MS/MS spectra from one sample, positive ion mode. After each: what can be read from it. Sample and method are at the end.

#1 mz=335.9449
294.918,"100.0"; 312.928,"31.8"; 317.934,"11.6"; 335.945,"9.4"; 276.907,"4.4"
Likely inorganic or metal-containing ion. Observed at 8.8 min.

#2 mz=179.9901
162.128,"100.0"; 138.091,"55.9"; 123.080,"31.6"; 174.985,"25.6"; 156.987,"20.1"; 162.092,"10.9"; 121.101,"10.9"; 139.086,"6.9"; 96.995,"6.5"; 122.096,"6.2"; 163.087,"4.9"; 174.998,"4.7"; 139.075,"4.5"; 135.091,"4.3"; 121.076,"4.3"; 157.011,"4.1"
No confident formula. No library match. Observed at 8.9 min.

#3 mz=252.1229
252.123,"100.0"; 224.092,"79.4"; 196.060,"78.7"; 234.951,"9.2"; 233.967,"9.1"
[M+H]+ of C13H17NO4, probably CCOC(=O)c1cc(C(=O)OCC)c(C)nc1C. Likely class: Pyridines and derivatives. Observed at 9.0 min.
Chance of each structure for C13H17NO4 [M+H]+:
CCOC(=O)c1cc(C(=O)OCC)c(C)nc1C (73%)
diethyl 2-ethylpyridine-3,5-dicarboxylate, CCOC(=O)c1cnc(CC)c(C(=O)OCC)c1 (8%)
none of these (19%)
Assigned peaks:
196.060: C9H10NO4+
224.092: C11H14NO4+
252.123: precursor

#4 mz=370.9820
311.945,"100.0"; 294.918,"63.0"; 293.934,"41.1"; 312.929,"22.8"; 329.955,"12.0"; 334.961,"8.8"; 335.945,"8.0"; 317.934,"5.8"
Likely inorganic or metal-containing ion. Observed at 9.1 min.

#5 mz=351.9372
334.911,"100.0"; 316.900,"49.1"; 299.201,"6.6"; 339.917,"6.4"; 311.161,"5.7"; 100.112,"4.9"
Likely inorganic or metal-containing ion. Observed at 9.1 min.

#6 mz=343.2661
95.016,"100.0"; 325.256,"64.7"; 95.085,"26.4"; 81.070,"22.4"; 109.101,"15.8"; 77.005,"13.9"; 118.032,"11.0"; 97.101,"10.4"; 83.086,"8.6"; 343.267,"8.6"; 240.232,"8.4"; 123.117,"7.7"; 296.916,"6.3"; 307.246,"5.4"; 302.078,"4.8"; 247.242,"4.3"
Ion C20H39O2S+, likely [M+H]+ of C20H38O2S; structure open. Observed at 9.1 min.
Chance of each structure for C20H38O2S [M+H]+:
CCCCCC=CCC=CCCCCCCCCS(=O)CCO (in silico) (18%)
none of these (82%)
Assigned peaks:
77.005: C2H5OS+
81.070: C6H9+
83.086: C6H11+
95.016: C2H7O2S+
95.085: C7H11+
97.101: C7H13+
109.101: C8H13+
123.117: C9H15+
247.242: C18H31+
325.256: C20H37OS+
343.267: precursor

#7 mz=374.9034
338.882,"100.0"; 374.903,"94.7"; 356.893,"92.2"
Likely inorganic or metal-containing ion. Observed at 9.2 min.

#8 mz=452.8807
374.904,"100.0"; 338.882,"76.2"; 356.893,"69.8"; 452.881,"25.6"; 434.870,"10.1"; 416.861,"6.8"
Likely inorganic or metal-containing ion. Observed at 9.2 min.

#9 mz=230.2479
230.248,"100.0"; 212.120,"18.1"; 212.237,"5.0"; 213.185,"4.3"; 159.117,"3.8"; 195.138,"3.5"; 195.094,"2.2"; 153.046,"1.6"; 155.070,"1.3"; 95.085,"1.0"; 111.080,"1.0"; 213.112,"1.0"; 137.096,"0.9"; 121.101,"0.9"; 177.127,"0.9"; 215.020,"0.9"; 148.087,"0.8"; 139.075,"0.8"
Best ion formula, uncertain: C14H32NO+. Observed at 9.3 min.

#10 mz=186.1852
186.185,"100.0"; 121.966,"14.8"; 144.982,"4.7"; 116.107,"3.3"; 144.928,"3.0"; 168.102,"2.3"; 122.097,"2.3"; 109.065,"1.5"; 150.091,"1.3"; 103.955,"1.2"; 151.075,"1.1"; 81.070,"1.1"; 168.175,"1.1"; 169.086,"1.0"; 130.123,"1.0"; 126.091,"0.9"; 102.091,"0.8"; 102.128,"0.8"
Composition C11H24NO+; not identified further. Observed at 9.3 min.

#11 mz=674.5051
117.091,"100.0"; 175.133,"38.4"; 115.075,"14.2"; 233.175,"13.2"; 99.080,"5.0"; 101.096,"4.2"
[M+NH4]+ of C33H68O12, probably PPG (11), CC(O)COC(C)COC(C)COC(C)COC(C)COC(C)COC(C)COC(C)COC(C)COC(C)COC(C)CO. Likely class: Organooxygen compounds. Observed at 9.3 min.
Chance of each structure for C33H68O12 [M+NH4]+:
PPG (11), CC(O)COC(C)COC(C)COC(C)COC(C)COC(C)COC(C)COC(C)COC(C)COC(C)COC(C)CO (71%)
none of these (29%)
Assigned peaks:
99.080: C6H11O+
101.096: C6H13O+
115.075: C6H11O2+
117.091: C6H13O2+
175.133: C9H19O3+
233.175: C12H25O4+

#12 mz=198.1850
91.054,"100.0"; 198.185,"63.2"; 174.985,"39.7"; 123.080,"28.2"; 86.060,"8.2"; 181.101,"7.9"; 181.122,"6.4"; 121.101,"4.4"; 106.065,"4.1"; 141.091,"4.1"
Best ion formula, uncertain: C12H24NO+. Observed at 9.3 min.
Assigned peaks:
86.060: C4H8NO+
91.054: C7H7+
121.101: C9H13+
198.185: precursor

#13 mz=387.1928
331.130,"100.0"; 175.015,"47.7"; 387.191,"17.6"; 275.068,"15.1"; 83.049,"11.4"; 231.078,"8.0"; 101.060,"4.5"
Mass differences fit C4H8 to 331.130. Ranked ion formulas (unconfirmed): C19H32O6P+, score 0.61; C24H28NaO3+, score 0.09. If C19H32O6P+: peaks explained: 331.130 C15H24O6P+, 275.068 C11H16O6P+, 231.078 C10H16O4P+, 175.015 C6H8O4P+, 101.060 C5H9O2+, 83.049 C5H7O+. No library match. Observed at 9.3 min.

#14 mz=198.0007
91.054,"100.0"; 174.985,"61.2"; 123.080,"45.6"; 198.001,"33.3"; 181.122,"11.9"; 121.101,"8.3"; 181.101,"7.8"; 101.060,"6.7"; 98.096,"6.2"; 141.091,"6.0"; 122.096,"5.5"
No confident formula. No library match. Observed at 9.4 min.

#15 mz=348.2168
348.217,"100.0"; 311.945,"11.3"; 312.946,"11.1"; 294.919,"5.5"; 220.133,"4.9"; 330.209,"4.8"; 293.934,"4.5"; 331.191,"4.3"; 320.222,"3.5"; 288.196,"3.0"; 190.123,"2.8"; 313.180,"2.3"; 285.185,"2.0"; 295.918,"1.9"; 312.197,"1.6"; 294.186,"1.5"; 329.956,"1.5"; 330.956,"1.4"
Best ion formula, uncertain: C20H30NO4+. Observed at 9.4 min.

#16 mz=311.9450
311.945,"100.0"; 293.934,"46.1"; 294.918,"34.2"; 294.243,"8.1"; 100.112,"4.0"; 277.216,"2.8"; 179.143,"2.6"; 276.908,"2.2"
Likely inorganic or metal-containing ion. Observed at 9.4 min.

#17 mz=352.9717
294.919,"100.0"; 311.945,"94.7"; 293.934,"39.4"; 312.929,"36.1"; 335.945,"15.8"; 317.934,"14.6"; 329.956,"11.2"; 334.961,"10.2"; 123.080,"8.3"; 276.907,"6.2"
Likely inorganic or metal-containing ion. Observed at 9.4 min.

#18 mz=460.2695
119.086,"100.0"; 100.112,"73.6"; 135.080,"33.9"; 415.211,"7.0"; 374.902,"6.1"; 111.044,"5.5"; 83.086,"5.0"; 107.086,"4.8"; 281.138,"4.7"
Best ion formula, uncertain: C26H38NO6+. Another ion of the same compound would help confirm this. Observed at 9.5 min.
Assigned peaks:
83.086: C6H11+
100.112: C6H14N+
107.086: C8H11+
111.044: C6H7O2+
119.086: C9H11+
135.080: C9H11O+
281.138: C15H21O5+
415.211: C24H31O6+

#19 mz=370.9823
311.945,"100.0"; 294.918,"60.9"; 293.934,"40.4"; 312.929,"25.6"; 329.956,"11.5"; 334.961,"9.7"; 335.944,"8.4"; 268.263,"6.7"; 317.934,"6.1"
Likely inorganic or metal-containing ion. Observed at 9.5 min.

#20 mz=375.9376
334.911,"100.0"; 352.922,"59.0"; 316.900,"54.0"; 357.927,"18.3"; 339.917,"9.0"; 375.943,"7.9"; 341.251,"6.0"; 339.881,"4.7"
Likely inorganic or metal-containing ion. Observed at 9.6 min.

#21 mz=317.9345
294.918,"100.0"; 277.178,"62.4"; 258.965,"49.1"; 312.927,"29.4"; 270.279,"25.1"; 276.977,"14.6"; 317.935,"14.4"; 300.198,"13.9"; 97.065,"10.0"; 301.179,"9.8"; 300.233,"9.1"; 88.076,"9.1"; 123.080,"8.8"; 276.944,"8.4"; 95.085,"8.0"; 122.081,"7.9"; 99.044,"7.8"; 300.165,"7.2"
By mass alone: 99.044 C5H7O2+, 97.065 C6H9O+, 95.085 C7H11+, 88.076 C4H10NO+. No confident formula. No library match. Observed at 9.6 min.

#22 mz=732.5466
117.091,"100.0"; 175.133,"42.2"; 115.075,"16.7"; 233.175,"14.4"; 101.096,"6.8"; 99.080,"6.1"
[M+NH4]+ of C36H74O13, probably PPG (12), CC(O)COC(C)COC(C)COC(C)COC(C)COC(C)COC(C)COC(C)COC(C)COC(C)COC(C)COC(C)CO. Likely class: Organooxygen compounds. Observed at 9.7 min.
Chance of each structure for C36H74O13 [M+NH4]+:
PPG (12), CC(O)COC(C)COC(C)COC(C)COC(C)COC(C)COC(C)COC(C)COC(C)COC(C)COC(C)COC(C)CO (89%)
none of these (11%)
Assigned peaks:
99.080: C6H11O+
101.096: C6H13O+
115.075: C6H11O2+
117.091: C6H13O2+
175.133: C9H19O3+
233.175: C12H25O4+

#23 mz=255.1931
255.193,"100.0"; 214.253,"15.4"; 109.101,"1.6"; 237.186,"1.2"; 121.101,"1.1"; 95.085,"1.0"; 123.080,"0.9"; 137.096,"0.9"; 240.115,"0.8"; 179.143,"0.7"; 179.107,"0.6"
No confident formula. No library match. Observed at 9.7 min.

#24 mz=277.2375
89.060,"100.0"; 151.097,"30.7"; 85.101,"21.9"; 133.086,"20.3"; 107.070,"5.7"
[M+H]+ of C15H32O4, probably 2-[2-(2-nonoxyethoxy)ethoxy]ethanol, CCCCCCCCCOCCOCCOCCO. Likely class: Organooxygen compounds. Observed at 9.8 min.
Chance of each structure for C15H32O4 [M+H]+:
2-[2-(2-nonoxyethoxy)ethoxy]ethanol, CCCCCCCCCOCCOCCOCCO (74%)
2-[2-[2-(2-methyloctoxy)ethoxy]ethoxy]ethanol, CCCCCCC(C)COCCOCCOCCO (3%)
none of these (23%)
Assigned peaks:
85.101: C6H13+ (piece *CCCCCC)
107.070: C4H11O3+ (piece *OCCOCCO)
151.097: C6H15O4+ (piece *OCCOCCOCCO)

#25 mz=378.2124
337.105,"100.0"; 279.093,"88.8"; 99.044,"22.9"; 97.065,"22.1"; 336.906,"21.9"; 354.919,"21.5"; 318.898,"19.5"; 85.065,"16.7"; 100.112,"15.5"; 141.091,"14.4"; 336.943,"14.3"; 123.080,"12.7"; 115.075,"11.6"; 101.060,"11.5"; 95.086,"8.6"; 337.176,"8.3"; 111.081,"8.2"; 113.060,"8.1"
Composition C17H32NO8+; not identified further. This scan alone may not settle the call. Observed at 9.8 min.

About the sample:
Source given for the study: environmental samples
MS platform: Q Exactive
Extract: solid phase extraction (PPL), methanol
Material: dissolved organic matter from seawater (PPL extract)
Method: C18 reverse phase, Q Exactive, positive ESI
Dataset: Lab ETNP 2017 and 2018
Repository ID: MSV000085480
